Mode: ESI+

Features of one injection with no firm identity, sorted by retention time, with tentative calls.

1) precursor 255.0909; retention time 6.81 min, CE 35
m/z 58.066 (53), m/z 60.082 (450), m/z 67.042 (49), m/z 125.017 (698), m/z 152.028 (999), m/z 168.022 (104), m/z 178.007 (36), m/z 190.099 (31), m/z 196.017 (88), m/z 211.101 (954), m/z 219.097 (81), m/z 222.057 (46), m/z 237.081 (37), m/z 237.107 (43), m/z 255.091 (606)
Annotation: Precursor loses CO2 to 211.101. Low-mass fragments fit 60.082 C3H10N+, 58.066 C3H8N+. Formula candidates: C10H15N4O2S+ 0.34. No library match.

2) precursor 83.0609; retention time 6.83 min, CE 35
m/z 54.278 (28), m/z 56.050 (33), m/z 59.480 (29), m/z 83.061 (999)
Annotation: Tentative composition C4H7N2+. May be an in-source fragment.

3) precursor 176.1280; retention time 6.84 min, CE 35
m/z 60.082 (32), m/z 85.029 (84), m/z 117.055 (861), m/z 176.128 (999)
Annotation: Likely formula C8H18NO3 ([M]+, ion C8H18NO3+).
Peak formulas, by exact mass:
- 85.029 = C4H5O2+ (loss of C4H13NO)
- 117.055 = C5H9O3+ (loss of C3H9N)
- 176.128 = C8H18NO3+ precursor
Ranked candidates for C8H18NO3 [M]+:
- [(2R)-2-hydroxy-4-methoxy-4-oxobutyl]-trimethylazanium, COC(=O)CC(O)C[N+](C)(C)C 0.49
- none of these 0.51

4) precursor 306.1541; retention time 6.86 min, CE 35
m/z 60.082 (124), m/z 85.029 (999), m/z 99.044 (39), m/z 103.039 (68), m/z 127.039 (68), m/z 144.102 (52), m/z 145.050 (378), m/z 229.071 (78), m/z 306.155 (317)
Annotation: Likely the lipid CAR 6:1;O3 (C13H23NO7, [M+H]+).
Peak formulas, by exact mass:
- 60.082 = C3H10N+
- 85.029 = C4H5O2+
- 103.039 = C4H7O3+
- 127.039 = C6H7O3+
- 144.102 = C7H14NO2+
- 145.050 = C6H9O4+
- 229.071 = C10H13O6+ (loss of C3H11NO)
- 306.155 = C13H24NO7+ precursor

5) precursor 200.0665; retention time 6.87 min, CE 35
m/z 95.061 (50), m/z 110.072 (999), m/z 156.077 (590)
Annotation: Tentative composition C7H10N3O4+.
Peak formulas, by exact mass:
- 95.061 = C5H7N2+
- 110.072 = C5H8N3+ (loss of C2H2O4)
- 156.077 = C6H10N3O2+ (loss of CO2)

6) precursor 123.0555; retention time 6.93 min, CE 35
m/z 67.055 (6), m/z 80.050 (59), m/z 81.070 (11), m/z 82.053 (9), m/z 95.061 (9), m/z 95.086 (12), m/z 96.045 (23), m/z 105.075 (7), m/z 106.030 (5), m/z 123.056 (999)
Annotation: Tentatively Nicotinamide, NC(=O)c1cccnc1 or a related isomer (C6H6N2O, [M+H]+). Likely class: Pyridines and derivatives.
Peak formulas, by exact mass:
- 67.055 = C5H7+ (loss of CN2O)
- 80.050 = C5H6N+ (loss of HNCO)
- 95.061 = C5H7N2+ (loss of CO)
- 96.045 = C5H6NO+ (loss of HCN)
- 106.030 = C6H4NO+ (loss of NH3)
- 123.056 = C6H7N2O+ precursor
Ranked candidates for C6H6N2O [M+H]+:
- Nicotinamide, NC(=O)c1cccnc1 0.43
- Isonicotinamide, NC(=O)c1ccncc1 0.05
- none of these 0.52

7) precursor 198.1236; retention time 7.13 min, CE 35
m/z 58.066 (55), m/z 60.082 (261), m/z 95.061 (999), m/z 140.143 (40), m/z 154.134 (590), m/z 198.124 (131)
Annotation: [M+H]+ of C9H15N3O2, probably Hercynine, C[N+](C)(C)C(Cc1cnc[nH]1)C(=O)[O-].
Peak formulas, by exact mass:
- 58.066 = C3H8N+
- 60.082 = C3H10N+ protonated trimethylamine
- 95.061 = C5H7N2+
- 154.134 = C8H16N3+ (loss of CO2)
- 198.124 = C9H16N3O2+ precursor
Ranked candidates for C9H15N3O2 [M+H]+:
- Hercynine, C[N+](C)(C)C(Cc1cnc[nH]1)C(=O)[O-] 0.70
- none of these 0.30

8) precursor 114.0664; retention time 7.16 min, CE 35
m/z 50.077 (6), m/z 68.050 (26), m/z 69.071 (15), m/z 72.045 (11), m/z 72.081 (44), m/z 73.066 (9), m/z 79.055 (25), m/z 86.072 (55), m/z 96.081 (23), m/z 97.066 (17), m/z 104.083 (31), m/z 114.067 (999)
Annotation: Tentative composition C4H8N3O+. The call may need more than this one scan.
